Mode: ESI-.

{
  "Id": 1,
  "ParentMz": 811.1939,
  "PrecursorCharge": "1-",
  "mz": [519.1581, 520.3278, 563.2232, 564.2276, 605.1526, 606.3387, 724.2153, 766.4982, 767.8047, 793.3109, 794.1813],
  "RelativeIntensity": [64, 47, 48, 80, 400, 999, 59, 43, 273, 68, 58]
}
Best ion formula, uncertain: C35H39O22-. Some main peaks are unassigned, so the spectrum may be mixed. RT = 41.2 min CE 35.

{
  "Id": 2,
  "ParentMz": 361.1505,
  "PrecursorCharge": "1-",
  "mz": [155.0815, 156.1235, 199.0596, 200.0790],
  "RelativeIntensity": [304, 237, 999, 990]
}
Ion formula C16H25O9-; adduct and structure open. This scan alone may not settle the call. Some main peaks are unassigned, so the spectrum may be mixed. RT = 41.1 min CE 35.

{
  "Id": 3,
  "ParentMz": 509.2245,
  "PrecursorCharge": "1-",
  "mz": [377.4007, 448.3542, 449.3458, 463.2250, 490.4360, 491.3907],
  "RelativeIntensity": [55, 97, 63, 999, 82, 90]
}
Ion formula C22H37O13-; adduct and structure open. This scan alone may not settle the call. RT = 41.1 min CE 35.

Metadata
Listed for the study as a whole: Petroselinum crispum, blank sample
MS platform: LTQ-FT (Thermo Fisher Scientific)
Sample metadata: organism: Petroselinum crispum; tissue: shoot; treatment: greenhouse grown, 34S labeled; cultivar: Paramount
Study: LC-MS analysis of parsley
Repository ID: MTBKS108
